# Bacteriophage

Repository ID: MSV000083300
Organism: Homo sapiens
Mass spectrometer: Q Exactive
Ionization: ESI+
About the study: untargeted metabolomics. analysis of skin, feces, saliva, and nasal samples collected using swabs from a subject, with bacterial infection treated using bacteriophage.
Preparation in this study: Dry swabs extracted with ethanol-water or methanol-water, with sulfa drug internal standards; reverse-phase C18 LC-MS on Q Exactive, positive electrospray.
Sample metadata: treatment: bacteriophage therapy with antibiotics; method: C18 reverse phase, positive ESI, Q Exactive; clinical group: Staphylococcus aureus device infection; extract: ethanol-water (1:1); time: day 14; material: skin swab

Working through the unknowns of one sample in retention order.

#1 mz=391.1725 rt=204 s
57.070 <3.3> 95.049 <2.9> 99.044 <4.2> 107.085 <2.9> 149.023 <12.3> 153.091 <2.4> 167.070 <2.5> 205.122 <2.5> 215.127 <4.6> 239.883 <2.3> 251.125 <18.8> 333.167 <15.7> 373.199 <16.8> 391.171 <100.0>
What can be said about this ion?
Tentative composition C19H28NaO7+. Another ion of the same compound would help confirm this.
Annotated peaks: 391.171 = C19H28NaO7+ (precursor); 333.167 = C17H26NaO5+; 251.125 = C12H20NaO4+; 215.127 = C11H19O4+; 205.122 = C13H17O2+; 167.070 = C9H11O3+; 153.091 = C9H13O2+; 149.023 = C8H5O3+; 107.085 = C8H11+; 99.044 = C5H7O2+; 95.049 = C6H7O+; 57.070 = C4H9+

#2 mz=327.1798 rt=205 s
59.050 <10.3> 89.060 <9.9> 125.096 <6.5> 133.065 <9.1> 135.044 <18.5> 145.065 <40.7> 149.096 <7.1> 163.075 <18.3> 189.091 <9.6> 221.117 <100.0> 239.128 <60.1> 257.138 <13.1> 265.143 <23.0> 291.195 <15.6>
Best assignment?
C17H27O6+; most likely C17H26O6 as [M+H]+. No structure assigned.
Annotated peaks: 265.143 = C15H21O4+; 257.138 = C13H21O5+; 239.128 = C13H19O4+; 221.117 = C13H17O3+; 163.075 = C10H11O2+; 149.096 = C10H13O+; 145.065 = C10H9O+; 135.044 = C8H7O2+; 133.065 = C9H9O+; 125.096 = C8H13O+; 89.060 = C4H9O2+; 59.050 = C3H7O+

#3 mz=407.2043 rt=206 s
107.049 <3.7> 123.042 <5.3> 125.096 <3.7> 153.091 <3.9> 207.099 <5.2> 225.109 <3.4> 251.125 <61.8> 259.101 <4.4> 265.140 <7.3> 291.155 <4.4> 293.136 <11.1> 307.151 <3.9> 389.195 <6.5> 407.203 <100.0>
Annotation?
Tentative composition C20H32NaO7+.
Annotated peaks: 407.203 = C20H32NaO7+ (precursor); 307.151 = C15H24NaO5+; 293.136 = C14H22NaO5+; 265.140 = C13H22NaO4+; 251.125 = C12H20NaO4+; 225.109 = C10H18NaO4+; 207.099 = C10H16NaO3+; 153.091 = C9H13O2+; 125.096 = C8H13O+; 123.042 = C5H8NaO2+; 107.049 = C7H7O+

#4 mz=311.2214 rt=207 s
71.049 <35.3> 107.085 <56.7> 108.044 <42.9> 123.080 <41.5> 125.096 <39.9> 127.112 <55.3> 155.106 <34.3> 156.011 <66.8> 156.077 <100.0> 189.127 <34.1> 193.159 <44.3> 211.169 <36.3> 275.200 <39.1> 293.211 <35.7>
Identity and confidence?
The ion is C18H31O4+.
Annotated peaks: 293.211 = C18H29O3+; 275.200 = C18H27O2+; 211.169 = C13H23O2+; 193.159 = C13H21O+; 155.106 = C9H15O2+; 127.112 = C8H15O+; 125.096 = C8H13O+; 123.080 = C8H11O+; 107.085 = C8H11+; 71.049 = C4H7O+

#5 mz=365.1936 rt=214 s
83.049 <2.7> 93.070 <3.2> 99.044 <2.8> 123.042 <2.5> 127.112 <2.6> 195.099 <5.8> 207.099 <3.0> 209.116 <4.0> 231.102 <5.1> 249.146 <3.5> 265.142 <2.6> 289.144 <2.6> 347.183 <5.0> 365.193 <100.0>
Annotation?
Tentative composition C18H30NaO6+.
Annotated peaks: 365.193 = C18H30NaO6+ (precursor); 347.183 = C18H28NaO5+; 249.146 = C13H22NaO3+; 207.099 = C10H16NaO3+; 195.099 = C9H16NaO3+; 127.112 = C8H15O+; 123.042 = C5H8NaO2+; 99.044 = C5H7O2+; 93.070 = C7H9+; 83.049 = C5H7O+

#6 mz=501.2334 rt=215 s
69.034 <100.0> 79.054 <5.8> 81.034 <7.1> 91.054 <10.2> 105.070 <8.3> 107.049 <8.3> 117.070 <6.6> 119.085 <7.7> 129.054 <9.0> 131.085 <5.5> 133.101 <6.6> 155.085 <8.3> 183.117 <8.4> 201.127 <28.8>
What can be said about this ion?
Ranked ion formulas (unconfirmed): C24H37O11+ 0.64; C25H41O6S2+ 0.10; C25H33N4O7+ 0.09. If right, neutral C24H36O11, [M+H]+. Under C24H37O11+: main product ions: 201.127 C14H17O+, 183.117 C14H15+, 155.085 C12H11+, 133.101 C10H13+, 131.085 C10H11+, 129.054 C6H9O3+, 119.085 C9H11+, 117.070 C9H9+, 107.049 C7H7O+, 105.070 C8H9+, 91.054 C7H7+, 81.034 C5H5O+, 79.054 C6H7+, 69.034 C4H5O+.

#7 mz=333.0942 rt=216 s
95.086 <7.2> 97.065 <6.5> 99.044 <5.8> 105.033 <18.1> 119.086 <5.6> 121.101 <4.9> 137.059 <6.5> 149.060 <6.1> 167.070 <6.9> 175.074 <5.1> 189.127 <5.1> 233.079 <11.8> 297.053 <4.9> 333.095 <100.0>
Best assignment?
Tentative composition C15H18NaO7+.
Annotated peaks: 333.095 = C15H18NaO7+ (precursor); 233.079 = C11H14NaO4+; 175.074 = C9H12NaO2+; 167.070 = C9H11O3+; 149.060 = C9H9O2+; 137.059 = C8H9O2+; 121.101 = C9H13+; 119.086 = C9H11+; 105.033 = C7H5O+; 99.044 = C5H7O2+; 97.065 = C6H9O+; 95.086 = C7H11+

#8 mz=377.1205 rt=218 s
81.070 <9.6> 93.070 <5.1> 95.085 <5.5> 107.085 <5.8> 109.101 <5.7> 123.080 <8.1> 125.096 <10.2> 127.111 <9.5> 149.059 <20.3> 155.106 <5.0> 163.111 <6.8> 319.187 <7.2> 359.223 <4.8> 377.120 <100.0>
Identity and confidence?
Small ions: 163.111 C11H15O+, 155.106 C9H15O2+, 127.111 C8H15O+, 125.096 C8H13O+, 123.080 C8H11O+, 109.101 C8H13+, 107.085 C8H11+, 95.085 C7H11+, 93.070 C7H9+, 81.070 C6H9+.

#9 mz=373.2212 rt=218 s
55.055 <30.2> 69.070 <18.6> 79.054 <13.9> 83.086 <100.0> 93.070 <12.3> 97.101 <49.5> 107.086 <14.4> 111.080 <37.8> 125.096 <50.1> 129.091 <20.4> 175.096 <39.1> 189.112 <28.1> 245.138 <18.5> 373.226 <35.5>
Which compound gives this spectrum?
Tentative composition C19H33O7+.
Annotated peaks: 373.226 = C19H33O7+ (precursor); 245.138 = C12H21O5+; 189.112 = C9H17O4+; 175.096 = C8H15O4+; 129.091 = C7H13O2+; 125.096 = C8H13O+; 111.080 = C7H11O+; 107.086 = C8H11+; 97.101 = C7H13+; 93.070 = C7H9+; 83.086 = C6H11+; 79.054 = C6H7+; 69.070 = C5H9+; 55.055 = C4H7+

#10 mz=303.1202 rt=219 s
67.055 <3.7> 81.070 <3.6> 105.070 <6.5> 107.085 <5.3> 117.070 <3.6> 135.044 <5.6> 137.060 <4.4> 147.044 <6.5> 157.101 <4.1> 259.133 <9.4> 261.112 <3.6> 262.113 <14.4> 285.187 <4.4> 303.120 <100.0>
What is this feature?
Tentative composition C15H20NaO5+.
Annotated peaks: 303.120 = C15H20NaO5+ (precursor); 261.112 = C15H17O4+; 157.101 = C12H13+; 147.044 = C9H7O2+; 137.060 = C8H9O2+; 135.044 = C8H7O2+; 117.070 = C9H9+; 107.085 = C8H11+; 105.070 = C8H9+; 81.070 = C6H9+; 67.055 = C5H7+

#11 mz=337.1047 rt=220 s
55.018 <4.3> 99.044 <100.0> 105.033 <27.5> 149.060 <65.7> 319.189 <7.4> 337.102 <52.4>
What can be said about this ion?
Ranked ion formulas (unconfirmed): C13H22O8P+ 0.45; C18H18NaO5+ 0.09. Small ions: 99.044 C5H7O2+.

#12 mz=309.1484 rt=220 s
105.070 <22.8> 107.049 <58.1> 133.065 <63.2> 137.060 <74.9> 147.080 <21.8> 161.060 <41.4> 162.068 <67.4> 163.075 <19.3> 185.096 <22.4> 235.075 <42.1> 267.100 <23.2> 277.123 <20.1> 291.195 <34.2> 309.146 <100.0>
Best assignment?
Ranked ion formulas (unconfirmed): C20H21O3+ 0.88. Under C20H21O3+: fragment formulas: 277.123 C19H17O2+, 235.075 C16H11O2+, 185.096 C13H13O+, 163.075 C10H11O2+, 161.060 C10H9O2+, 147.080 C10H11O+, 137.060 C8H9O2+, 133.065 C9H9O+, 107.049 C7H7O+, 105.070 C8H9+. Precursor loses CH4O to 277.123.

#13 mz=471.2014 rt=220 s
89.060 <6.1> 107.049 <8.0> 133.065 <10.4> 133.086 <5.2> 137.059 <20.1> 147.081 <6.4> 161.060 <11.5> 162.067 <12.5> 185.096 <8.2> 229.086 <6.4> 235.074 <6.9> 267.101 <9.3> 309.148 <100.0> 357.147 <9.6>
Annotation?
Tentative composition C26H31O8+.
Annotated peaks: 309.148 = C20H21O3+; 267.101 = C17H15O3+; 235.074 = C16H11O2+; 229.086 = C14H13O3+; 185.096 = C13H13O+; 162.067 = C10H10O2+•; 161.060 = C10H9O2+; 147.081 = C10H11O+; 137.059 = C8H9O2+; 133.086 = C6H13O3+; 133.065 = C9H9O+; 107.049 = C7H7O+; 89.060 = C4H9O2+

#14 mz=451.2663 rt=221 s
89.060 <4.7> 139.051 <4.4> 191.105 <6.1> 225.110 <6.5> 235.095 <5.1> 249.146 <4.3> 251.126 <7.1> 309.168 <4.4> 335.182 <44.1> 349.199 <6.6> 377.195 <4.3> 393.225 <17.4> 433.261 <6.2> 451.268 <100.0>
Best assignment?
Tentative composition C23H40NaO7+. A better scan would help confirm this.
Annotated peaks: 451.268 = C23H40NaO7+ (precursor); 393.225 = C20H34NaO6+; 349.199 = C18H30NaO5+; 335.182 = C17H28NaO5+; 251.126 = C12H20NaO4+; 249.146 = C13H22NaO3+; 235.095 = C11H16NaO4+; 225.110 = C10H18NaO4+; 191.105 = C10H16NaO2+; 89.060 = C4H9O2+

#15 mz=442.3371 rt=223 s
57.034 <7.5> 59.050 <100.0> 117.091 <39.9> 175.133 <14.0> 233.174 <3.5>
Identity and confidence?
[M+NH4]+ of C21H44O8, probably PPG (7), CC(O)COC(C)COC(C)COC(C)COC(C)COC(C)COC(C)CO. Class: Organooxygen compounds.
Annotated peaks: 175.133 = C9H19O3+; 117.091 = C6H13O2+; 59.050 = C3H7O+; 57.034 = C3H5O+
Possible structures for C21H44O8 [M+NH4]+ (probability): PPG (7), CC(O)COC(C)COC(C)COC(C)COC(C)COC(C)COC(C)CO, p=0.86; CC(O)COCC(C)OCC(C)OCC(C)OCC(C)OCC(C)OCC(C)O, p=0.03; something else, p=0.11

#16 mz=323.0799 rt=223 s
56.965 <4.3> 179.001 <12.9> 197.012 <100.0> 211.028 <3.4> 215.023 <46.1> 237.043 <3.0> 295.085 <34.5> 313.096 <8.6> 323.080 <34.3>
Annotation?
Likely metal adduct ion.

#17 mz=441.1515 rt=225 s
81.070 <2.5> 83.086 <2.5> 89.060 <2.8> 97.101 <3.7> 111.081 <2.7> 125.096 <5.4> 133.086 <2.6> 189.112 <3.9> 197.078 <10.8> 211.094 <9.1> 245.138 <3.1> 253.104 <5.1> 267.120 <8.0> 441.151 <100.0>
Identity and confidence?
C22H26NaO8+; most likely C22H26O8 as [M+Na]+. No structure assigned.
Annotated peaks: 441.151 = C22H26NaO8+ (precursor); 267.120 = C12H20NaO5+; 253.104 = C11H18NaO5+; 245.138 = C12H21O5+; 211.094 = C9H16NaO4+; 197.078 = C8H14NaO4+; 189.112 = C9H17O4+; 133.086 = C6H13O3+; 125.096 = C8H13O+; 111.081 = C7H11O+; 97.101 = C7H13+; 89.060 = C4H9O2+; 83.086 = C6H11+; 81.070 = C6H9+

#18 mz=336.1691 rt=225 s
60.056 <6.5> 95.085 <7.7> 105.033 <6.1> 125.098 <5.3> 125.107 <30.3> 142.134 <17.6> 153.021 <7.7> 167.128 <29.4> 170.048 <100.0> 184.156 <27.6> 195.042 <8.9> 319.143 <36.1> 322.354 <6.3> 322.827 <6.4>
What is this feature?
Ranked ion formulas (unconfirmed): C12H26N5O4S+ 0.38. Precursor loses NH3 to 319.143. Small ions: 167.128 C8H15N4+, 142.134 C7H16N3+, 125.107 C7H13N2+, 95.085 C7H11+.

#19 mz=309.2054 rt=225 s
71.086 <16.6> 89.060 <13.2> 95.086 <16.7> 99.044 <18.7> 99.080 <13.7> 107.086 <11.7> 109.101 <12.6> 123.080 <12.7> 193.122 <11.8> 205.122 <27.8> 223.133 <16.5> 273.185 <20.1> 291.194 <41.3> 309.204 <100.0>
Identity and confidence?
The ion is C18H29O4+.
Annotated peaks: 309.204 = C18H29O4+ (precursor); 273.185 = C18H25O2+; 223.133 = C13H19O3+; 205.122 = C13H17O2+; 193.122 = C12H17O2+; 123.080 = C8H11O+; 109.101 = C8H13+; 107.086 = C8H11+; 99.080 = C6H11O+; 99.044 = C5H7O2+; 95.086 = C7H11+; 71.086 = C5H11+

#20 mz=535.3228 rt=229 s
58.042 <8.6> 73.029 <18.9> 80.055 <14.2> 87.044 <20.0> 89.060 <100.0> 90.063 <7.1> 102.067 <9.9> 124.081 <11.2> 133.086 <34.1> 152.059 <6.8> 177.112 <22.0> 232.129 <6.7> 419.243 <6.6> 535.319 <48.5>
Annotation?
Tentative composition C28H48NaO8+. A better scan would help confirm this.
Annotated peaks: 535.319 = C28H48NaO8+ (precursor); 87.044 = C4H7O2+; 73.029 = C3H5O2+

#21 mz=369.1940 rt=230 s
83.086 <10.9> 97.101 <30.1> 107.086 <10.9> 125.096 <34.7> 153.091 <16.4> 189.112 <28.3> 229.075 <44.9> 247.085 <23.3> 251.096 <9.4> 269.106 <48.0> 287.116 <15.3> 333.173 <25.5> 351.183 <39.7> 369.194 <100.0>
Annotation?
Ranked ion formulas (unconfirmed): C16H33O7S+ 0.45. Precursor loses H2O to 351.183, 2 H2O to 333.173. Small ions: 153.091 C9H13O2+, 125.096 C8H13O+, 107.086 C8H11+, 97.101 C7H13+, 83.086 C6H11+.

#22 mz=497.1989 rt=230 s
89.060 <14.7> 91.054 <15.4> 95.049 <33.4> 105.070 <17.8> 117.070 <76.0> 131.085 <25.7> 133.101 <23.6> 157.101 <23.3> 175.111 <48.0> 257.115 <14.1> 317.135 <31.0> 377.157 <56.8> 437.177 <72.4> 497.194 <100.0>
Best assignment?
Ranked ion formulas (unconfirmed): C22H34NaO11+ 0.43; C28H33O6S+ 0.39. Precursor loses C2H4O2 to 437.177, C6H12O6 to 317.135. Small ions: 157.101 C12H13+, 133.101 C10H13+, 131.085 C10H11+, 117.070 C9H9+, 105.070 C8H9+, 95.049 C6H7O+, 91.054 C7H7+, 89.060 C4H9O2+. Commonly read as 91.054 (benzyl or tropylium), 89.060 (polyethylene glycol unit), though other structures fit.

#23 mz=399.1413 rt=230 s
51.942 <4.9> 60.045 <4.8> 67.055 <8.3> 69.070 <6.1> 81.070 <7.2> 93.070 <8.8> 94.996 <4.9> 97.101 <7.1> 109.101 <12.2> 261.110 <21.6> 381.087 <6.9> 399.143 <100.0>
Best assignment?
C20H24NaO7+; most likely C20H24O7 as [M+Na]+. No structure assigned.
Annotated peaks: 399.143 = C20H24NaO7+ (precursor); 261.110 = C13H18NaO4+; 109.101 = C8H13+; 97.101 = C7H13+; 93.070 = C7H9+; 81.070 = C6H9+; 69.070 = C5H9+; 67.055 = C5H7+
Possible structures for C20H24O7 [M+Na]+ (probability): Tripdiolide, CC(C)C12OC1C1OC13C1(C)CC(O)C4=C(COC4=O)C1CC1OC13C2O, p=0.28; something else, p=0.72

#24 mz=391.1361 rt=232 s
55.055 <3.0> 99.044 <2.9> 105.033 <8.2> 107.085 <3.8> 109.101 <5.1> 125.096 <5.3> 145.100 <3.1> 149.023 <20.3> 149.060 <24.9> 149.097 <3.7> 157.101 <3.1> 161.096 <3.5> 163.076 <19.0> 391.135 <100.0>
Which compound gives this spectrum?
Tentative composition C18H24NaO8+. A better scan would help confirm this.
Annotated peaks: 391.135 = C18H24NaO8+ (precursor); 163.076 = C10H11O2+; 161.096 = C11H13O+; 157.101 = C12H13+; 149.097 = C10H13O+; 149.060 = C9H9O2+; 149.023 = C8H5O3+; 145.100 = C11H13+; 125.096 = C8H13O+; 109.101 = C8H13+; 107.085 = C8H11+; 105.033 = C7H5O+; 99.044 = C5H7O2+; 55.055 = C4H7+

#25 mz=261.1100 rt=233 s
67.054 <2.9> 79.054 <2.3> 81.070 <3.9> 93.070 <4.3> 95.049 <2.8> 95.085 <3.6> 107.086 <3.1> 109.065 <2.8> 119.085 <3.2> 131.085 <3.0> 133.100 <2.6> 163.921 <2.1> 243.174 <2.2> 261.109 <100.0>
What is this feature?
Tentative composition C13H18NaO4+. Another ion of the same compound would help confirm this.
Annotated peaks: 261.109 = C13H18NaO4+ (precursor); 133.100 = C10H13+; 131.085 = C10H11+; 119.085 = C9H11+; 109.065 = C7H9O+; 107.086 = C8H11+; 95.085 = C7H11+; 95.049 = C6H7O+; 93.070 = C7H9+; 81.070 = C6H9+; 79.054 = C6H7+; 67.054 = C5H7+

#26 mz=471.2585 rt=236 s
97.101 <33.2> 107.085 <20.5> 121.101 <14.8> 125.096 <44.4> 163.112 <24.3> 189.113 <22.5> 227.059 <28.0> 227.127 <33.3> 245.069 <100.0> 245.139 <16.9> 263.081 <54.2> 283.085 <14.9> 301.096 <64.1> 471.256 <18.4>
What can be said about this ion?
C24H39O9+; most likely C24H38O9 as [M+H]+. No structure assigned.

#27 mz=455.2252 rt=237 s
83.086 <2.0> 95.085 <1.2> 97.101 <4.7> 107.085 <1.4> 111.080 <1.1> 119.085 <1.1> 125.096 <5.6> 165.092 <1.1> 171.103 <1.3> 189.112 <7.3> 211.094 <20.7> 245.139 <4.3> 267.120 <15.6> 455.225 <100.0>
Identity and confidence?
Tentative composition C21H36NaO9+.
Annotated peaks: 455.225 = C21H36NaO9+ (precursor); 267.120 = C12H20NaO5+; 245.139 = C12H21O5+; 211.094 = C9H16NaO4+; 189.112 = C9H17O4+; 165.092 = C10H13O2+; 125.096 = C8H13O+; 119.085 = C9H11+; 111.080 = C7H11O+; 107.085 = C8H11+; 97.101 = C7H13+; 95.085 = C7H11+; 83.086 = C6H11+

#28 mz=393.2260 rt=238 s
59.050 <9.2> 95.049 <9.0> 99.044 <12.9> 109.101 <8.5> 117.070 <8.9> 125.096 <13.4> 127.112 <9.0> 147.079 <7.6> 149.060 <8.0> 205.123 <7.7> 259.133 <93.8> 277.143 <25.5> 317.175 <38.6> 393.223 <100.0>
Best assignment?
Ranked ion formulas (unconfirmed): C22H33O6+ 0.44. Small ions: 127.112 C8H15O+, 125.096 C8H13O+, 117.070 C9H9+, 109.101 C8H13+, 99.044 C5H7O2+, 95.049 C6H7O+, 59.050 C3H7O+.

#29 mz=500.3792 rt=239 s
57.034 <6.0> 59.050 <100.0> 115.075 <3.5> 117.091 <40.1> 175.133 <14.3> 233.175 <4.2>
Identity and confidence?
[M+NH4]+ of C24H50O9, probably PPG (8), CC(O)COC(C)COC(C)COC(C)COC(C)COC(C)COC(C)COC(C)CO. Class: Organooxygen compounds.
Annotated peaks: 233.175 = C12H25O4+; 175.133 = C9H19O3+; 117.091 = C6H13O2+; 59.050 = C3H7O+; 57.034 = C3H5O+
Possible structures for C24H50O9 [M+NH4]+ (probability): PPG (8), CC(O)COC(C)COC(C)COC(C)COC(C)COC(C)COC(C)COC(C)CO, p=0.72; CC(O)COC(C)COC(C)COC(C)COCC(C)OCC(C)OCC(C)OCC(C)O, p=0.06; something else, p=0.22
